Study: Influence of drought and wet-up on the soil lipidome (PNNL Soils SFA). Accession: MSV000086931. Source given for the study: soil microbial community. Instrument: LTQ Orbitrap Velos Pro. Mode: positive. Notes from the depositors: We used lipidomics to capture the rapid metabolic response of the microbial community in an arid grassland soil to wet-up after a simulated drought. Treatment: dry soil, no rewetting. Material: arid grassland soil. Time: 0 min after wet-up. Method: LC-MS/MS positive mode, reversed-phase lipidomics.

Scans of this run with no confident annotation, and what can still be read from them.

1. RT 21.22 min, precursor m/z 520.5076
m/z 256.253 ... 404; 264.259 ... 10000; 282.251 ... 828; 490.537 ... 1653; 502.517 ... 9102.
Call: The ion is C34H66NO2+. This scan alone may not settle the call. Much of the strong signal is not assigned to this ion.

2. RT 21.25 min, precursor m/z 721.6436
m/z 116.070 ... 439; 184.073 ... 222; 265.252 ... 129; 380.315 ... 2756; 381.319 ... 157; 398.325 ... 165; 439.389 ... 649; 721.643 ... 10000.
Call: Formula candidates: C44H85N2O5+, score 0.76. If C44H85N2O5+: assigned ions: 439.389 C26H51N2O3+, 398.325 C23H44NO4+, 380.315 C23H42NO3+, 265.252 C18H33O+, 116.070 C5H10NO2+. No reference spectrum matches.

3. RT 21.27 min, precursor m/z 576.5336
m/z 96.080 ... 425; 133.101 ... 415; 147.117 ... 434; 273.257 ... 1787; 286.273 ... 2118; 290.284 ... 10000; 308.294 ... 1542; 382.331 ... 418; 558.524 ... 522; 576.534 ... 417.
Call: Probably Cer 37:3;O2, C37H69NO3, as [M+H]+.
Assigned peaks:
  m/z 96.080 C6H10N+
  m/z 133.101 C10H13+
  m/z 147.117 C11H15+
  m/z 273.257 C20H33+
  m/z 286.273 C17H36NO2+
  m/z 290.284 C20H36N+
  m/z 308.294 C20H38NO+
  m/z 382.331 C23H44NO3+
  m/z 558.524 C37H68NO2+ (loss of H2O)
  m/z 576.534 C37H70NO3+ (precursor)

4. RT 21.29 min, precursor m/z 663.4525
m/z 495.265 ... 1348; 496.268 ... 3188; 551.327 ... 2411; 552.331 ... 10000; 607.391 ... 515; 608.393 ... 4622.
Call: Ion C42H64O4P+, likely [M+H]+ of C42H63O4P; structure open. Much of the strong signal is not assigned to this ion.

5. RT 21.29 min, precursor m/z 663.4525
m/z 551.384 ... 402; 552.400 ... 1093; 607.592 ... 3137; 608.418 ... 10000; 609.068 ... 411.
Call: Tentative composition C42H64O4P+. This scan alone may not settle the call.

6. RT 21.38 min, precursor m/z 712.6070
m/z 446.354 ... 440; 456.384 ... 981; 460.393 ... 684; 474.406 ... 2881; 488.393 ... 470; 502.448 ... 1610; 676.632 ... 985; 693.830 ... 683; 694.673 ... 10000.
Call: The ion is C42H82NO7+. This scan alone may not settle the call. Much of the strong signal is not assigned to this ion.

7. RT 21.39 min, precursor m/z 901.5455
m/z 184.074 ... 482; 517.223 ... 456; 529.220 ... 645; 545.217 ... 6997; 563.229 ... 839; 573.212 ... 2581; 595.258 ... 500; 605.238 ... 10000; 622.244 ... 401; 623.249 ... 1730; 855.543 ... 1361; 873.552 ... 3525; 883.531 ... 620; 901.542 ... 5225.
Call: Tentative composition C55H73N4O7+.
Assigned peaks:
  m/z 545.217 C33H29N4O4+
  m/z 573.212 C34H29N4O5+
  m/z 605.238 C35H33N4O6+
  m/z 623.249 C35H35N4O7+
  m/z 855.543 C54H71N4O5+ (loss of CH2O2)
  m/z 873.552 C54H73N4O6+ (loss of CO)
  m/z 901.542 C55H73N4O7+ (precursor)
Ranked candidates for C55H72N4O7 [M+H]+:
  0.43 C=Cc1c(C)c2cc3nc(c4c5[nH]c(cc6nc(cc1[nH]2)C(C=O)=C6CC)c(C)c5C(=O)C4(O)C(=O)OC)C(CCC(=O)OCC=C(C)CCCC(C)CCCC(C)CCCC(C)C)C3C
  0.57 not listed

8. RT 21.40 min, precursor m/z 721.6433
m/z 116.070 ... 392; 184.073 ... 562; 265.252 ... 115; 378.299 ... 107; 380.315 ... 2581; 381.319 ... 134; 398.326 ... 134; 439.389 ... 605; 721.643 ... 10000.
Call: Formula candidates: C44H85N2O5+, score 0.74. If C44H85N2O5+: fragment formulas: 439.389 C26H51N2O3+, 398.326 C23H44NO4+, 380.315 C23H42NO3+, 378.299 C23H40NO3+, 265.252 C18H33O+, 116.070 C5H10NO2+. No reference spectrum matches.
